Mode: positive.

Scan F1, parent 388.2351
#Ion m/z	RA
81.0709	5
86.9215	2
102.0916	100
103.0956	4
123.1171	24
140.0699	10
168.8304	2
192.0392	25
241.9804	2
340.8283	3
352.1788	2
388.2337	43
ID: Small ions: 123.1171 C9H15+, 102.0916 C5H12NO+. No formula scored well. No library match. Elutes at 147 s.

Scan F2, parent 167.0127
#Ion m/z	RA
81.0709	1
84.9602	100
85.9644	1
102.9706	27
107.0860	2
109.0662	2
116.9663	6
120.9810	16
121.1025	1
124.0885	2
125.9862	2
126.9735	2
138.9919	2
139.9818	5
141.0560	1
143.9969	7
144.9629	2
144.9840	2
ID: Likely inorganic or metal-containing ion. Elutes at 150 s.

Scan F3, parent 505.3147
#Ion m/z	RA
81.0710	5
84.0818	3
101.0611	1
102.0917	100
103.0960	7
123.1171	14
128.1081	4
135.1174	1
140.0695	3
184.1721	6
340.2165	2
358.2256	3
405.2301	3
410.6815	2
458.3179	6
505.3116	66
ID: Small ions: 123.1171 C9H15+, 102.0917 C5H12NO+. No formula scored well. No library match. Elutes at 157 s.

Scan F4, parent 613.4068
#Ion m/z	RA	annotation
81.0710	4
84.0822	16
99.9806	2
102.0917	100	C5H12NO+
103.0960	4
107.9919	2
123.1171	16	C9H15+
128.1079	4	C7H14NO+
152.1385	2
173.0828	4
184.1716	5
202.1103	9
230.1385	46	C11H20NO4+
231.1447	4
286.7383	3
302.1997	3
312.2218	12
385.2753	10
521.7659	2
613.4107	74	C32H57N2O9+ precursor
ID: C32H57N2O9+; most likely C32H56N2O9 as [M+H]+. No structure assigned. Class: Carboxylic acids and derivatives. Elutes at 149 s.
Chance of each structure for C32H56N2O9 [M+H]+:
  CCOC(=O)CCC(=O)OCCN1C(C)(C)CC(OC(=O)CCC(=O)OC2CC(C)(C)N(CCO)C(C)(C)C2)CC1(C)C (in silico): 0.16
  not listed: 0.84

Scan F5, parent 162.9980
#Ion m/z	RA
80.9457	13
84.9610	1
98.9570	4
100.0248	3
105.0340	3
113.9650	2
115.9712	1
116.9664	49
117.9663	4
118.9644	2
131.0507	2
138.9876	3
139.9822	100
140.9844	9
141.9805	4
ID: Likely inorganic or metal-containing ion. Elutes at 157 s.

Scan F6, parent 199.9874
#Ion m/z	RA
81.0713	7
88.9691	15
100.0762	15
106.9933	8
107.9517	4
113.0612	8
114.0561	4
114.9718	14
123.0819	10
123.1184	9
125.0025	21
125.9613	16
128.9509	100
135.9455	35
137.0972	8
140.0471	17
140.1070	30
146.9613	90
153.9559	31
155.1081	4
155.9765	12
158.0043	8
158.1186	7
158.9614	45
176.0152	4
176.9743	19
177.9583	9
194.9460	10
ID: Likely inorganic or metal-containing ion. Elutes at 150 s.

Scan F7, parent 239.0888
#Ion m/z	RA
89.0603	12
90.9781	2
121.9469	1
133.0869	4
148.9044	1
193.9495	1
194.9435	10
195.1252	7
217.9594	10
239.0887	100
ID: Best ion formula, uncertain: C10H16NaO5+. A better scan would help confirm this. Elutes at 147 s.

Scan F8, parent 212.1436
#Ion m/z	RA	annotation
83.0227	3
85.0662	2
88.0762	17
91.0547	100	C7H7+
92.0589	12
93.0629	2
95.0503	3
95.0870	3
97.0659	2
99.0451	3
99.9884	3
107.0867	2
111.0815	2
117.9987	2
120.0822	12
121.0666	2
129.0488	3
139.0768	3
145.0440	4
149.9417	3
167.0705	2
181.1035	9
195.1045	2
195.1340	3
212.1433	52	C15H18N+ precursor
ID: Composition C15H18N+; not identified further. A better scan would help confirm this. Elutes at 151 s.

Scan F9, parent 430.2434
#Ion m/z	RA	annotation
81.0705	7	C6H9+
84.0813	6	C5H10N+ tetrahydropyridinium (piperidine type)
87.0445	1
95.0858	1
99.0444	4	C5H7O2+
102.0917	7	C5H12NO+
115.0392	11	C5H7O3+ from *C(=O)CCC(=O)OC
123.1170	22	C9H15+
124.1202	3
133.0492	1
140.0678	1
159.0651	22	C7H11O4+ from *CCOC(=O)CCC(=O)OC
160.0685	2
176.0916	4	C7H14NO4+
216.1229	100	C10H18NO4+
217.1264	12
242.1385	4	C12H20NO4+
298.2004	2
430.2433	38	C21H36NO8+ precursor
ID: Likely COC(=O)CCC(=O)OCCN1C(C)(C)CC(OC(=O)CCC(=O)OC)CC1(C)C (C21H35NO8, [M+H]+). Class: Carboxylic acids and derivatives. Elutes at 158 s.
Chance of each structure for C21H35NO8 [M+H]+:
  COC(=O)CCC(=O)OCCN1C(C)(C)CC(OC(=O)CCC(=O)OC)CC1(C)C: 0.78
  not listed: 0.22

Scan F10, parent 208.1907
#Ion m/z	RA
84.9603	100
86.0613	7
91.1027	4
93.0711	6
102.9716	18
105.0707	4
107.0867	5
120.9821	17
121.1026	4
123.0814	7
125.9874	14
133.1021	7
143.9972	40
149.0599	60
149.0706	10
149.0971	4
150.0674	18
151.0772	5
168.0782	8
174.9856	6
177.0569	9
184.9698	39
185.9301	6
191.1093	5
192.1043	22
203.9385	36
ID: Best ion formula, uncertain: C10H26NO3+. This spectrum alone may not be enough to confirm it. Much of the strong signal is not assigned to this ion. Elutes at 153 s.

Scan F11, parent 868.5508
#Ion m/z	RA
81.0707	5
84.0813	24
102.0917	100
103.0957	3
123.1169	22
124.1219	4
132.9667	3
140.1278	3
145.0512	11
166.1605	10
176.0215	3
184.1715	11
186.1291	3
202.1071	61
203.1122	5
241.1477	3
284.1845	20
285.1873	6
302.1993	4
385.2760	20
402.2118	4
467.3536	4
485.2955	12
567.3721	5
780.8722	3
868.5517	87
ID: Small ions: 145.0512 C7H5N4+, 123.1169 C9H15+, 102.0917 C5H12NO+, 84.0813 C5H10N+. Often a marker: 84.0813 (lysine or pipecolate immonium); isomers are possible. No formula scored well. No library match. Elutes at 146 s.

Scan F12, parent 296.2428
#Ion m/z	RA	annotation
84.0542	4
84.9606	5
87.0445	5	C4H7O2+
90.9781	6
117.0912	99	C6H13O2+
118.0951	9
133.0648	36
153.0196	4
175.1331	34
232.9309	22
233.1809	5
240.1641	5
250.9384	12
251.1853	100	C12H27O5+ (loss of C2H7N)
252.1908	11
267.7333	4
ID: C14H34NO5+; most likely C14H30O5 as [M+NH4]+. No structure assigned. Class: Organooxygen compounds. A better scan would help confirm this. Elutes at 147 s.
Chance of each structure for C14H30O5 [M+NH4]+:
  CCOCC(C)OCC(C)OCC(C)OCC(C)O: 0.18
  2-[2-[2-(2-ethoxypropoxy)propoxy]propoxy]propan-1-ol, CCOC(C)COC(C)COC(C)COC(C)CO: 0.05
  not listed: 0.77

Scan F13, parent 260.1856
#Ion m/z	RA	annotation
81.0710	4
84.9612	2
87.0447	32	C4H7O2+
90.9781	12
100.0769	3
102.0922	5	C5H12NO+
118.0881	3
120.0664	3
123.1183	11
137.0654	2
142.1227	100	C8H16NO+
143.1280	10
145.0506	3
149.0251	15
160.0989	18
172.9548	2
174.1489	40	C9H20NO2+ (loss of C4H6O2)
175.1546	4
226.1331	2
237.9110	10
260.1858	61	C13H26NO4+ precursor
ID: Best ion formula, uncertain: C13H26NO4+. Elutes at 158 s.

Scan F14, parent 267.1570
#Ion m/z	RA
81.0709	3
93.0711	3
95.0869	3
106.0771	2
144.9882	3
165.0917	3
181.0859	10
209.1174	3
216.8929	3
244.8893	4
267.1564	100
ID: Composition C13H24NaO4+; not identified further. A better scan would help confirm this. Elutes at 152 s.

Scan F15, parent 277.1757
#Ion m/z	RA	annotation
80.9490	7
91.0559	5
91.9227	7
123.1179	13	C9H15+
149.0233	100	C8H5O3+
171.1272	7
183.9130	7
201.9251	7
202.1093	7
213.9226	51
231.9344	13
235.1720	8
254.9144	8
ID: Best ion formula, uncertain: C12H25N2O5+. Another ion of the same compound would help confirm this. Elutes at 146 s.

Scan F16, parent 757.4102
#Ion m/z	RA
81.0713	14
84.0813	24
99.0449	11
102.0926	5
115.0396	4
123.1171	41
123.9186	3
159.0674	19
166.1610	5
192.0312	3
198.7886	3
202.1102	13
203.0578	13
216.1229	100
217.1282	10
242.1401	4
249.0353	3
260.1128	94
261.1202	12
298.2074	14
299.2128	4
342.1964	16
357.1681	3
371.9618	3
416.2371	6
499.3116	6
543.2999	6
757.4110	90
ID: Small ions: 123.1171 C9H15+, 99.0449 C5H7O2+, 84.0813 C5H10N+. Often a marker: 84.0813 (lysine or pipecolate immonium); isomers are possible. No formula scored well. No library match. Elutes at 151 s.

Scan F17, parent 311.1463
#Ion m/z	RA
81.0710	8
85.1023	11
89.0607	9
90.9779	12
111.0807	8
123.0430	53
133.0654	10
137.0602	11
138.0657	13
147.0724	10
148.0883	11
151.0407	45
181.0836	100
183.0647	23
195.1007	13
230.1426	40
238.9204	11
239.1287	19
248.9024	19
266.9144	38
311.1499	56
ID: Small ions: 111.0807 C7H11O+. No formula scored well. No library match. Elutes at 155 s.

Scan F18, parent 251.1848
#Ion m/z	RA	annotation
81.0710	10	C6H9+
93.8686	5
95.0863	4	C7H11+
99.0817	6	C6H11O+
99.9877	15
107.0862	5	C8H11+
115.0765	6	C6H11O2+
117.0913	100	C6H13O2+
117.9988	6
123.1181	7	C9H15+
133.9713	9
145.0507	5
175.1347	19
193.0861	21
200.9196	13
218.9314	9
228.9168	21
246.9269	7
251.1867	14	C12H27O5+ precursor
ID: Best ion formula, uncertain: C12H27O5+. Elutes at 148 s.
Chance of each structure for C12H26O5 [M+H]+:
  Tetrapropylene glycol, CC(O)COC(C)COC(C)COC(C)CO: 0.18
  CC(O)COC(C)COCC(C)OCC(C)O: 0.04
  3-[3-[3-(3-hydroxypropoxy)propoxy]propoxy]propan-1-ol, OCCCOCCCOCCCOCCCO: 0.03
  CC(O)COCC(C)OC(C)COCC(C)O: 0.03
  not listed: 0.72

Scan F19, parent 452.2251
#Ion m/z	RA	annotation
81.0708	2
84.0814	49	C5H10N+
85.0852	3
110.0972	5	C7H12N+
115.0397	2
123.1172	16	C9H15+
140.0688	6	C5H11NNaO2+
166.1590	34	C11H20N+
167.1640	2
242.1425	3
298.2011	100	C16H28NO4+
299.2045	20
413.2702	3
452.2250	31	C21H35NNaO8+ precursor
ID: Tentatively COC(=O)CCC(=O)OCCN1C(C)(C)CC(OC(=O)CCC(=O)OC)CC1(C)C (C21H35NO8, [M+Na]+). Elutes at 156 s.
Chance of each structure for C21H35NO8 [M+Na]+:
  COC(=O)CCC(=O)OCCN1C(C)(C)CC(OC(=O)CCC(=O)OC)CC1(C)C: 0.52
  not listed: 0.48

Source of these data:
Listed for the study as a whole: Homo sapiens, environmental samples
Acquired on: Orbitrap (Q-Exactive)
Study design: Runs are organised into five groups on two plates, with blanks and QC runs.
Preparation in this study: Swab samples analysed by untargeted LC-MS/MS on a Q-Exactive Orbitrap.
Material: swab
